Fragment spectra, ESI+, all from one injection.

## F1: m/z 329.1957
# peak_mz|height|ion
149.1311|1.00|C11H17+ loss of C6H12O6
107.0855|0.23|C8H11+
150.1359|0.19|
93.0677|0.13|
269.1741|0.10|C15H25O4+ loss of C2H4O2
79.0529|0.09|
121.1017|0.09|C9H13+
289.1512|0.06|
167.1435|0.06|C11H19O+ loss of C6H10O5
121.0671|0.05|
184.1236|0.05|
307.2093|0.05|
94.0698|0.04|
77.0028|0.04|
109.1011|0.04|C8H13+
196.1035|0.04|
150.0990|0.04|
312.2550|0.04|
99.0412|0.04|
111.0812|0.04|
193.1982|0.04|
299.1541|0.04|
135.1149|0.03|
151.1083|0.03|
247.1583|0.03|
270.1775|0.03|
147.0654|0.03|
83.0842|0.03|
209.1566|0.03|
117.0914|0.03|
271.1781|0.03|
327.2083|0.03|
277.8357|0.03|
269.1300|0.02|
295.2188|0.02|
ID: Likely formula C17H28O6 ([M+H]+, ion C17H29O6+). A better scan would help confirm this. (p = 0.73). Observed at 5.2 min.

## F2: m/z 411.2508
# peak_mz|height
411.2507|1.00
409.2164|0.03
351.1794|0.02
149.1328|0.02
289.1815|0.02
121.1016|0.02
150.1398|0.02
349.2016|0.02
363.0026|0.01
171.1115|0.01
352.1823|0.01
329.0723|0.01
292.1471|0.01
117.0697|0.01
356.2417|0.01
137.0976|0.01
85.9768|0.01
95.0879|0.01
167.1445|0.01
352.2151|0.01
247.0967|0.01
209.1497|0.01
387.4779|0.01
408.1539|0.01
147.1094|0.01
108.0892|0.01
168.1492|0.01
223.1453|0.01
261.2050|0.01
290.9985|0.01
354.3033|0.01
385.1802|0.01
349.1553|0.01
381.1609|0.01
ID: Tentative composition C24H36NaO4+. A better scan would help confirm this. Observed at 5.1 min.

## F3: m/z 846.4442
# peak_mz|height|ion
119.0845|1.00|C9H11+
415.2144|0.77|C17H35O11+
437.1937|0.61|C26H29O6+
135.0795|0.60|C9H11O+
432.2379|0.42|C24H34NO6+
281.1386|0.24|C15H21O5+
416.2193|0.22|
415.1664|0.08|C30H23O2+
120.0877|0.08|
433.2517|0.08|C32H33O+
434.2618|0.07|
572.6420|0.07|
216.7484|0.07|
545.2363|0.06|C29H37O10+
121.0640|0.06|C8H9O+
211.1241|0.06|
533.3974|0.06|C36H53O3+
760.1204|0.06|
437.1422|0.06|C21H25O10+
432.1855|0.06|C19H30NO10+
833.3557|0.06|
225.1455|0.05|
439.1976|0.05|
295.1228|0.05|
393.1797|0.05|
197.0651|0.05|C6H13O7+
500.0687|0.05|
748.5612|0.05|
839.8924|0.05|
203.1098|0.05|
636.3212|0.05|
721.3746|0.05|C45H53O8+ loss of C3H11NO4
731.7150|0.05|
147.0665|0.04|
297.0523|0.04|
641.3384|0.04|
ID: Tentative composition C48H64NO12+. Another ion of the same compound would help confirm this. (p = 0.72). Observed at 5.2 min.

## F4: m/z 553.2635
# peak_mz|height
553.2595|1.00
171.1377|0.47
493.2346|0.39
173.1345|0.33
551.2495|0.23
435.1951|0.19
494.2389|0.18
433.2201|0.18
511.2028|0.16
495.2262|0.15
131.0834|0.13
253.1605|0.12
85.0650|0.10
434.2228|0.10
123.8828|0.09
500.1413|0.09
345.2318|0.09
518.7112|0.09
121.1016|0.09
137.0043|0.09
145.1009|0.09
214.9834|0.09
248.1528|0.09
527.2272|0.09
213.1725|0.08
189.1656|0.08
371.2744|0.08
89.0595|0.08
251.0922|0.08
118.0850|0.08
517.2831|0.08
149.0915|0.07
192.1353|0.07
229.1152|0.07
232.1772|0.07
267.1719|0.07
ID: Tentative composition C26H42NaO11+. A better scan would help confirm this. Observed at 5.1 min.

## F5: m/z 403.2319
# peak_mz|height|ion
403.2323|1.00|precursor
171.1376|0.59|C10H19O2+
172.1394|0.16|
89.0594|0.14|C4H9O2+
133.0841|0.10|
400.7275|0.09|
127.1071|0.06|
177.1133|0.06|
176.1003|0.05|
199.1283|0.05|
398.1852|0.05|
401.7217|0.05|
389.1725|0.05|
205.1619|0.04|
159.0004|0.04|
80.0446|0.04|
137.0470|0.04|
278.0976|0.04|
219.1018|0.04|C13H15O3+ loss of C7H20O5
145.0115|0.03|
324.9931|0.03|
155.0962|0.03|
249.2123|0.03|
277.2168|0.03|C18H29O2+ loss of C2H6O6
297.8282|0.03|
243.1486|0.03|
363.2355|0.03|
107.0764|0.03|
113.0619|0.03|
309.1913|0.03|C14H29O7+ loss of C6H6O
87.0408|0.03|
95.0861|0.03|C7H11+
131.0695|0.03|C6H11O3+
134.0813|0.03|
175.0892|0.03|
203.1259|0.03|
ID: Tentative composition C20H35O8+. (p = 0.61). Observed at 5.0 min.
Possible structures for C20H34O8 [M+H]+ (probability): C=C(C)COOCCOC(=O)CCC(=O)OCCOC(=O)C(C)CC(C)CC: 0.12 | something else: 0.88

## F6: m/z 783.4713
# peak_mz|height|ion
783.4718|1.00|precursor
391.2845|0.35|C24H39O4+
355.2620|0.22|
373.2714|0.22|
309.2578|0.18|C23H33+
392.2844|0.10|
145.1003|0.04|C11H13+
374.2798|0.04|
171.1375|0.04|C10H19O2+
337.2513|0.04|
779.5208|0.04|
310.2594|0.04|
356.2642|0.04|
780.5206|0.03|
133.0883|0.02|
227.1788|0.02|C17H23+
393.2924|0.02|
199.1506|0.02|
327.2694|0.02|C23H35O+
761.3840|0.02|
639.3567|0.01|C28H56NaO14+ loss of C8H16O2
172.1408|0.01|
215.1804|0.01|C16H23+
201.1647|0.01|
338.2531|0.01|
200.1555|0.01|
743.3572|0.01|
253.1972|0.01|
301.2195|0.01|
395.2198|0.01|
227.1433|0.01|
205.1245|0.01|
169.1074|0.01|
413.2733|0.01|
163.1441|0.01|
279.2124|0.01|
ID: Likely formula C36H72O16 ([M+Na]+, ion C36H72NaO16+). A better scan would help confirm this. (p = 0.71). Observed at 5.0 min.
Possible structures for C36H72O16 [M+Na]+ (probability): CCCCCCCC(=O)OCCOCCOCCOCCOCCOCCOCCOCCOCCOCCOCCOCCOCCOCCO: 0.32 | CCCCC(CC)C(=O)OCCOCCOCCOCCOCCOCCOCCOCCOCCOCCOCCOCCOCCOCCO: 0.05 | something else: 0.63

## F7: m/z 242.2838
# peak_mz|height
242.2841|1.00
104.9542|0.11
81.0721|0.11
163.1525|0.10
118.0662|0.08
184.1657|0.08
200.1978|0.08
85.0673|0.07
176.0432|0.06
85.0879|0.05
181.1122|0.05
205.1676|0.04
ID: Tentative composition C16H36N+. Observed at 5.2 min.

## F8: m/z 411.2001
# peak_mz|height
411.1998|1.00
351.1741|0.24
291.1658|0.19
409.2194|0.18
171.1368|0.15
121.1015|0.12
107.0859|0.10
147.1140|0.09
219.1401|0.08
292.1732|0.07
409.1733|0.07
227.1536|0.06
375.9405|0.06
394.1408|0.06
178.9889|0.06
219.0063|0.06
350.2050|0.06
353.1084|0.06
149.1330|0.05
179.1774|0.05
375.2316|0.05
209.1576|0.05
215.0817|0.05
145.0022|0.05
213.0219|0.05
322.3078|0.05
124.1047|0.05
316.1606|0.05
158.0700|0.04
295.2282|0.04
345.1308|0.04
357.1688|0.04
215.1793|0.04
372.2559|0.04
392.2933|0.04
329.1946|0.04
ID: Tentative composition C19H32NaO8+. A better scan would help confirm this. Observed at 5.1 min.

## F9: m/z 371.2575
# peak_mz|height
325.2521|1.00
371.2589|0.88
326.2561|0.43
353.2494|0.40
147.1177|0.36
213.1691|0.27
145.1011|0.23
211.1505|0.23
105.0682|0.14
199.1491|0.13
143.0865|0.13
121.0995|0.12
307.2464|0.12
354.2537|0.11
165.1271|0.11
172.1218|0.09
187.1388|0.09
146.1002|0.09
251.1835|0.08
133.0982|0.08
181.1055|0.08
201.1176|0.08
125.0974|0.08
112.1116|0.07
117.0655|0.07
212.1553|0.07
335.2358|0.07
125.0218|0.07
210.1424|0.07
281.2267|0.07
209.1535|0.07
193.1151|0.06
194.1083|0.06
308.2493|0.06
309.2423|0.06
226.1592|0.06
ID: Tentative composition C24H35O3+. A better scan would help confirm this. Observed at 5.1 min.

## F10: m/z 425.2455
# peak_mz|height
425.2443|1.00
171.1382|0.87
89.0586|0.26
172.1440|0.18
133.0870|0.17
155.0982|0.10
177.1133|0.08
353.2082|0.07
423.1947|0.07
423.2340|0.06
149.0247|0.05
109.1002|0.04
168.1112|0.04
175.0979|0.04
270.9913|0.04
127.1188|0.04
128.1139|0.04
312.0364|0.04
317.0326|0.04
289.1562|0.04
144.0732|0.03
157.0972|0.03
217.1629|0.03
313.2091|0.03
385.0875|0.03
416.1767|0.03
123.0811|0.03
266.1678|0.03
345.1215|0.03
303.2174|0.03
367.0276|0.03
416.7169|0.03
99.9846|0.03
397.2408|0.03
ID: Low-mass fragments fit 171.1382 C10H19O2+, 109.1002 C8H13+, 89.0586 C4H9O2+. Commonly read as 89.0586 (polyethylene glycol unit), though other structures fit. No formula scored well. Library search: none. Observed at 5.0 min.

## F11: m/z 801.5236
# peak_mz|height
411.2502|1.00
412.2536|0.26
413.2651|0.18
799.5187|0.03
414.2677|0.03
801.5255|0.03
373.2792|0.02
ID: Tentative composition C48H72NaO8+. The selected precursor is its M+2 isotope peak. (p = 0.72). Observed at 5.1 min.

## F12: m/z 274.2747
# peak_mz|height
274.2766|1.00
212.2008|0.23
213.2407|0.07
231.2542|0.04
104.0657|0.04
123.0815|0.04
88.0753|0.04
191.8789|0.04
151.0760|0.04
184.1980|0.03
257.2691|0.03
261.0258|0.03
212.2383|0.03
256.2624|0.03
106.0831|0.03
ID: Low-mass fragments fit 88.0753 C4H10NO+. Formula candidates: C16H36NO2+ (score 0.31, explains 28%). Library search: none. Observed at 5.2 min.

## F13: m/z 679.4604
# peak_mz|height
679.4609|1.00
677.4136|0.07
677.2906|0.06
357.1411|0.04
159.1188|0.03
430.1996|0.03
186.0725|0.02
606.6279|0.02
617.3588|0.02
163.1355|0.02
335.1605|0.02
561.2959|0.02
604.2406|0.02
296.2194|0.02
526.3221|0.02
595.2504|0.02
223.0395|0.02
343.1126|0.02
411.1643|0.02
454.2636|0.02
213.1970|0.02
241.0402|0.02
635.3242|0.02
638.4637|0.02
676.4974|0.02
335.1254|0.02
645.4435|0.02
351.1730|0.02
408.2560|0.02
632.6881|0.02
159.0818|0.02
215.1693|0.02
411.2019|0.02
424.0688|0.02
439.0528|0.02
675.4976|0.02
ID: Tentative composition C33H68NaO12+. Another ion of the same compound would help confirm this. Observed at 5.2 min.

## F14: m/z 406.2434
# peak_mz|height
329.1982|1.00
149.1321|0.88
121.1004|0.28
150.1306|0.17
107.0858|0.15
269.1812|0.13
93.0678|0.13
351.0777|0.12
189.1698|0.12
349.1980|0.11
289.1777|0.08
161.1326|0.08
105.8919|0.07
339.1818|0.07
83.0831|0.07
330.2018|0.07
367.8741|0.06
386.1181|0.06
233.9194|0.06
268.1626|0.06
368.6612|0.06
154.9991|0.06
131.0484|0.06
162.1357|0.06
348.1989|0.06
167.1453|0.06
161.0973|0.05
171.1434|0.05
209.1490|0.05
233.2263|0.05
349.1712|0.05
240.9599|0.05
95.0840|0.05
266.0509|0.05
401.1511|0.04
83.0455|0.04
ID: Tentative composition C19H36NO8+. Observed at 5.2 min.

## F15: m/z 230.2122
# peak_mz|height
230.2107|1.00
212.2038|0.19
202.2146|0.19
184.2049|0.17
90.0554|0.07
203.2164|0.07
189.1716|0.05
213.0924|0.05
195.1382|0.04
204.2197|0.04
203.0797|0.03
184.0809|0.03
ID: The ion is C13H28NO2+. A better scan would help confirm this. Observed at 5.2 min.

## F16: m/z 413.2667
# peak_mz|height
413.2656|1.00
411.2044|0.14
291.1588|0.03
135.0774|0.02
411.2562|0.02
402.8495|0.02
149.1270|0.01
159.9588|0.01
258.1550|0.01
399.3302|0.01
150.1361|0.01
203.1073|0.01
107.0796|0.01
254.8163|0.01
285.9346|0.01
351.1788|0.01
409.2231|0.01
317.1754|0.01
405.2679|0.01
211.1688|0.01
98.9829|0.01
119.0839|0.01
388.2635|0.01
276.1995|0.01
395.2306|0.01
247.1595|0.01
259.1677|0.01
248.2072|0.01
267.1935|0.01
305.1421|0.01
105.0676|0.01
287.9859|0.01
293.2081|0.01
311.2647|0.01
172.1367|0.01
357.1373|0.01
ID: Tentative composition C24H38NaO4+. A better scan would help confirm this. Observed at 5.1 min.

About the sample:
Organism or sample type: Homo sapiens
Acquired on: maXis
Study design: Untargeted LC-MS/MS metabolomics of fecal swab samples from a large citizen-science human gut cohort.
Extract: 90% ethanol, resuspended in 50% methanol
Clinical group: healthy
Material: feces
Dataset: AmericanGut3K dataset
Keywords: Fecal
Repository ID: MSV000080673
